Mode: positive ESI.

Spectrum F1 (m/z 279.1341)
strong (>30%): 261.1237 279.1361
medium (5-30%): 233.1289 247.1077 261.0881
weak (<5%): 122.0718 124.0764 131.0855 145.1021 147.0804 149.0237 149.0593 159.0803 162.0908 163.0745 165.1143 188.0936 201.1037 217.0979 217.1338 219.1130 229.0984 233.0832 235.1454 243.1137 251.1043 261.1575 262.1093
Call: Best ion formula, uncertain: C14H19N2O4+. Estimated probability 0.76. RT = 1.7 min.
Peaks: 279.1361 C14H19N2O4+ precursor; 261.1237 C14H17N2O3+ loss of H2O; 247.1077 C13H15N2O3+ loss of CH4O; 243.1137 C14H15N2O2+ loss of 2 H2O; 235.1454 C13H19N2O2+ loss of CO2; 233.1289 C13H17N2O2+ loss of CH2O2; 229.0984 C13H13N2O2+ loss of CH6O2; 219.1130 C12H15N2O2+ loss of C2H4O2; 217.1338 C13H17N2O+ loss of CH2O3; 217.0979 C12H13N2O2+ loss of C2H6O2; 201.1037 C12H13N2O+ loss of C2H6O3; 162.0908 C10H12NO+; 159.0803 C11H11O+; 149.0593 C9H9O2+; 149.0237 C8H5O3+; 147.0804 C10H11O+; 145.1021 C11H13+; 131.0855 C10H11+; 124.0764 C7H10NO+

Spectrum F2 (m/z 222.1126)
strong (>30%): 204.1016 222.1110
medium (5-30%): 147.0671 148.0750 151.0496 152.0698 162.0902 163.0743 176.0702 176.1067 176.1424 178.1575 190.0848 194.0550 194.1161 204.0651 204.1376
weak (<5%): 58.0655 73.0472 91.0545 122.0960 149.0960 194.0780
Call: Losses from the precursor: H2O to 204.1016, CH2O2 to 176.1067, C2H6O to 176.0702. Fragments with one fitting formula: 149.0960 C10H13O+, 147.0671 C7H7N4+, 91.0545 C7H7+, 58.0655 C3H8N+. No formula scored well. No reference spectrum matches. RT = 1.7 min

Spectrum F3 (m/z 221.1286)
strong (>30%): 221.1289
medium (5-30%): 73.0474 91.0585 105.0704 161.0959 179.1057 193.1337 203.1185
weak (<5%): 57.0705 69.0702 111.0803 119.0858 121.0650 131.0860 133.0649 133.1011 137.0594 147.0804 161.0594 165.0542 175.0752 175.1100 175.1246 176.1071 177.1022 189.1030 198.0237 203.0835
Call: Ion C12H17N2O2+, likely [M+H]+ of C12H16N2O2; structure open. Estimated probability 0.83. RT = 1.7 min.
Peaks: 221.1289 C12H17N2O2+ precursor; 203.1185 C12H15N2O+ loss of H2O; 193.1337 C11H17N2O+ loss of CO; 189.1030 C11H13N2O+ loss of CH4O; 177.1022 C10H13N2O+ loss of C2H4O; 176.1071 C11H14NO+ loss of CH3NO; 175.0752 C11H11O2+ loss of CH6N2; 161.0959 C11H13O+ loss of CH4N2O; 161.0594 C10H9O2+ loss of C2H8N2; 147.0804 C10H11O+ loss of C2H6N2O; 137.0594 C8H9O2+ loss of C4H8N2; 133.1011 C10H13+ loss of C2H4N2O2; 133.0649 C9H9O+ loss of C3H8N2O; 131.0860 C10H11+ loss of C2H6N2O2; 121.0650 C8H9O+; 119.0858 C9H11+; 111.0803 C7H11O+; 105.0704 C8H9+; 69.0702 C5H9+; 57.0705 C4H9+

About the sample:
Source given for the study: environmental samples
Acquired on: Q Exactive HF
Preparation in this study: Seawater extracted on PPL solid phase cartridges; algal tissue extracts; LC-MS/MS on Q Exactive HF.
Setting: kelp forest site 2
Water position: Benthos
Material: seawater dissolved organic matter
Extract: PPL solid phase extraction
Title: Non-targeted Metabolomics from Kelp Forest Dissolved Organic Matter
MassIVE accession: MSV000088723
